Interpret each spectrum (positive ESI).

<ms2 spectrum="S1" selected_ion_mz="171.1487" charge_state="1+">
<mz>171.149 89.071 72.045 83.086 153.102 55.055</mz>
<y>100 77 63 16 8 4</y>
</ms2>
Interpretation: C9H19N2O+; most likely C9H18N2O as [M+H]+. No structure assigned. RT = 16.3 min.
Peak assignments: 171.149 C9H19N2O+ (precursor); 89.071 C3H9N2O+ (loss of C6H10); 83.086 C6H11+ (loss of C3H8N2O); 72.045 C3H6NO+ (loss of C6H13N); 55.055 C4H7+
Chance of each structure for C9H18N2O [M+H]+: 3-Cyclohexyl-1,1-dimethylurea, CN(C)C(=O)NC1CCCCC1 (0.28); other (0.72)

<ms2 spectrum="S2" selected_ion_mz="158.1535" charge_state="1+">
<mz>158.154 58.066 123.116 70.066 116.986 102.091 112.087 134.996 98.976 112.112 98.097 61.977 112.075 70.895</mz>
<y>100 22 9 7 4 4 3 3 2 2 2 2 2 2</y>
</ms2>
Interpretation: Tentatively 2,2,6,6-Tetramethyl-4-piperidinol, CC1(C)CC(O)CC(C)(C)N1 (C9H19NO, [M+H]+). RT = 16.3 min.
Peak assignments: 158.154 C9H20NO+ (precursor); 123.116 C9H15+ (loss of H2O + NH3); 112.112 C7H14N+ (loss of C2H6O); 102.091 C5H12NO+ (loss of C4H8); 98.097 C6H12N+ (loss of C3H8O); 70.066 C4H8N+ (loss of C5H12O); 58.066 C3H8N+
Chance of each structure for C9H19NO [M+H]+: 2,2,6,6-Tetramethyl-4-piperidinol, CC1(C)CC(O)CC(C)(C)N1 (0.69); other (0.31)

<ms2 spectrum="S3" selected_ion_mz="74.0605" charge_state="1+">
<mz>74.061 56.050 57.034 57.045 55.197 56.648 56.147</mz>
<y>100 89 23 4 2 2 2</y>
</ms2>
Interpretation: Best ion formula, uncertain: C3H8NO+. RT = 16.6 min.
Peak assignments: 74.061 C3H8NO+ (precursor); 57.034 C3H5O+ (loss of NH3); 56.050 C3H6N+ (loss of H2O)
Chance of each structure for C3H7NO [M+H]+: 2-aminoprop-2-en-1-ol, C=C(N)CO (0.09); N-Methylacetamide, CNC(C)=O (0.08); Propanamide, CCC(N)=O (0.07); Aminoacetone, CC(=O)CN (0.06); 3-aminoprop-2-en-1-ol, NC=CCO (0.06); other (0.64)

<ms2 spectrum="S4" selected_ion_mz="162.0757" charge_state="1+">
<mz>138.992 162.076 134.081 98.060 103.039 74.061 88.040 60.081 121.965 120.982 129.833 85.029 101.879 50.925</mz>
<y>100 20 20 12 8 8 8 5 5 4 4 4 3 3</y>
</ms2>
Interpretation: Composition C6H12NO4+; not identified further. Much of the strong signal is not assigned to this ion. RT = 16.6 min

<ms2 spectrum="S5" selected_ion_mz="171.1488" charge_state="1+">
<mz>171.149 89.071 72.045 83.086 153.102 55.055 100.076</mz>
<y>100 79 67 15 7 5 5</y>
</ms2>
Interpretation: C9H19N2O+; most likely C9H18N2O as [M+H]+. No structure assigned. RT = 16.7 min.
Peak assignments: 171.149 C9H19N2O+ (precursor); 100.076 C5H10NO+ (loss of C4H9N); 89.071 C3H9N2O+ (loss of C6H10); 83.086 C6H11+ (loss of C3H8N2O); 72.045 C3H6NO+ (loss of C6H13N); 55.055 C4H7+
Chance of each structure for C9H18N2O [M+H]+: 3-Cyclohexyl-1,1-dimethylurea, CN(C)C(=O)NC1CCCCC1 (0.28); other (0.72)

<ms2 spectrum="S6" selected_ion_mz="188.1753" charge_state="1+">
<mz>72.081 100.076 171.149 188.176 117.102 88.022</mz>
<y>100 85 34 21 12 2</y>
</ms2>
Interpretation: [M+H]+ of C9H21N3O, probably N1-Acetylspermidine, CC(=O)NCCCNCCCCN. Likely class: Carboximidic acids and derivatives. RT = 16.7 min.
Peak assignments: 188.176 C9H22N3O+ (precursor); 171.149 C9H19N2O+ (loss of NH3); 117.102 C5H13N2O+ (*NCCCNC(C)=O); 100.076 C5H10NO+ (*CCCNC(C)=O); 72.081 C4H10N+ (*CCCCN)
Chance of each structure for C9H21N3O [M+H]+: N1-Acetylspermidine, CC(=O)NCCCNCCCCN (0.71); other (0.29)

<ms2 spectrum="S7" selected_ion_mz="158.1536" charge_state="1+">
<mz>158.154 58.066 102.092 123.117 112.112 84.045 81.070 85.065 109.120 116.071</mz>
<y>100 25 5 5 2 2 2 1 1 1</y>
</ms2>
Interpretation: [M+H]+ of C9H19NO, probably 2,2,6,6-Tetramethyl-4-piperidinol, CC1(C)CC(O)CC(C)(C)N1. RT = 16.7 min.
Peak assignments: 158.154 C9H20NO+ (precursor); 123.117 C9H15+ (loss of H2O + NH3); 112.112 C7H14N+ (loss of C2H6O); 102.092 C5H12NO+ (loss of C4H8); 85.065 C5H9O+ (loss of C4H11N); 81.070 C6H9+ (loss of C3H11NO); 58.066 C3H8N+
Chance of each structure for C9H19NO [M+H]+: 2,2,6,6-Tetramethyl-4-piperidinol, CC1(C)CC(O)CC(C)(C)N1 (0.76); other (0.24)

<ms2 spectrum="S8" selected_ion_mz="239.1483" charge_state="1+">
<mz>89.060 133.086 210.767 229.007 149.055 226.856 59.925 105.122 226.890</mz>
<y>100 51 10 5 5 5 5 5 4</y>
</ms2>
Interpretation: [M+H]+ of C10H22O6; a weak lead is pentaethylene glycol, OCCOCCOCCOCCOCCO or something close to it. RT = 16.8 min.
Peak assignments: 133.086 C6H13O3+; 89.060 C4H9O2+
Chance of each structure for C10H22O6 [M+H]+: pentaethylene glycol, OCCOCCOCCOCCOCCO (0.50); other (0.50)

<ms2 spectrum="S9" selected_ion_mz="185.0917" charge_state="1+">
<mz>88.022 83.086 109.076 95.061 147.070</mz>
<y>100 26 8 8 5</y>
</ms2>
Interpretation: C8H13N2O3+; most likely C8H12N2O3 as [M+H]+. No structure assigned. Much of the strong signal is not assigned to this ion. RT = 16.8 min

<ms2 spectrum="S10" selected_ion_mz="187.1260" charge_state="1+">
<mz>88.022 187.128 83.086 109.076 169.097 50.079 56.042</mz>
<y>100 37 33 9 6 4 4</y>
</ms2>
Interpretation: C9H19N2S+; most likely C9H18N2S as [M+H]+. No structure assigned. A better scan would help confirm this. RT = 17.0 min.
Peak assignments: 187.128 C9H19N2S+ (precursor); 109.076 C6H9N2+ (loss of C3H10S); 88.022 C3H6NS+ (loss of C6H13N); 83.086 C6H11+
Chance of each structure for C9H18N2S [M+H]+: 3-cyclohexyl-1,1-dimethylthiourea, CN(C)C(=S)NC1CCCCC1 (0.19); 3-butyl-2,3,6,7-tetrahydro-1,4-thiazepin-5-amine, CCCCC1CSCCC(N)=N1 (0.03); other (0.78)

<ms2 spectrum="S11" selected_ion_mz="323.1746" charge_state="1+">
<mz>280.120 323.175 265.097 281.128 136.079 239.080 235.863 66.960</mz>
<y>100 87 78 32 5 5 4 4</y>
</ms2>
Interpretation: [M+H]+ of C20H22N2O2, probably 1,4-Bis(N-isopropylamino)anthraquinone, CC(C)Nc1ccc(NC(C)C)c2c1C(=O)c1ccccc1C2=O. Likely class: Anthracenes. RT = 17.1 min.
Peak assignments: 323.175 C20H23N2O2+ (precursor); 281.128 C17H17N2O2+ (loss of C3H6); 280.120 C17H16N2O2+•; 265.097 C16H13N2O2+ (loss of C4H10)
Chance of each structure for C20H22N2O2 [M+H]+: 1,4-Bis(N-isopropylamino)anthraquinone, CC(C)Nc1ccc(NC(C)C)c2c1C(=O)c1ccccc1C2=O (0.82); other (0.18)

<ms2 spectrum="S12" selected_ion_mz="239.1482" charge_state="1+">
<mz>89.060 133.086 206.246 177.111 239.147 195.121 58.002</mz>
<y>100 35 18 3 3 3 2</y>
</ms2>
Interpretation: Likely pentaethylene glycol, OCCOCCOCCOCCOCCO or a close isomer (C10H22O6, [M+H]+). Likely class: Organooxygen compounds. RT = 17.4 min.
Peak assignments: 239.147 C10H23O6+ (precursor); 133.086 C6H13O3+; 89.060 C4H9O2+
Chance of each structure for C10H22O6 [M+H]+: pentaethylene glycol, OCCOCCOCCOCCOCCO (0.44); other (0.56)

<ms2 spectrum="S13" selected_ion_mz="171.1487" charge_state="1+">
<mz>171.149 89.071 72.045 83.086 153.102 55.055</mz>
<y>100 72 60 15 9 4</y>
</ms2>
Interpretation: C9H19N2O+; most likely C9H18N2O as [M+H]+. No structure assigned. RT = 17.4 min.
Peak assignments: 171.149 C9H19N2O+ (precursor); 89.071 C3H9N2O+ (loss of C6H10); 83.086 C6H11+ (loss of C3H8N2O); 72.045 C3H6NO+ (loss of C6H13N); 55.055 C4H7+
Chance of each structure for C9H18N2O [M+H]+: 3-Cyclohexyl-1,1-dimethylurea, CN(C)C(=O)NC1CCCCC1 (0.28); other (0.72)

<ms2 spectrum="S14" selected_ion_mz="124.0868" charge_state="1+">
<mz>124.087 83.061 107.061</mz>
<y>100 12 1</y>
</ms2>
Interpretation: Composition C6H10N3+; not identified further. A better scan would help confirm this. RT = 17.5 min.
Peak assignments: 124.087 C6H10N3+ (precursor); 107.061 C6H7N2+ (loss of NH3); 83.061 C4H7N2+ (loss of C2H3N)

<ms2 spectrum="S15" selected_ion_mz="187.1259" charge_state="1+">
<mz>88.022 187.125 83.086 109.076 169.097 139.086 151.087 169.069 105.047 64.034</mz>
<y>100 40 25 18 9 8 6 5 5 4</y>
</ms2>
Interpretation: Best ion formula, uncertain: C9H19N2S+. RT = 17.5 min.
Peak assignments: 187.125 C9H19N2S+ (precursor); 109.076 C6H9N2+ (loss of C3H10S); 105.047 C3H9N2S+ (loss of C6H10); 88.022 C3H6NS+ (loss of C6H13N); 83.086 C6H11+
Chance of each structure for C9H18N2S [M+H]+: CSCC(N)=NC1CCCCC1 (in silico) (0.11); other (0.89)

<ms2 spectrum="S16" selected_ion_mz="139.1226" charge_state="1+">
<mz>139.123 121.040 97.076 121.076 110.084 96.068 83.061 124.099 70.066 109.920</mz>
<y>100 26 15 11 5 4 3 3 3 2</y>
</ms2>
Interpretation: Best ion formula, uncertain: C8H15N2+. RT = 17.5 min

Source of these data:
Sample origin: Homo sapiens
Acquired on: Q-Exactive HF
Sample metadata: time: before training; treatment: before mindfulness training (control)
Title: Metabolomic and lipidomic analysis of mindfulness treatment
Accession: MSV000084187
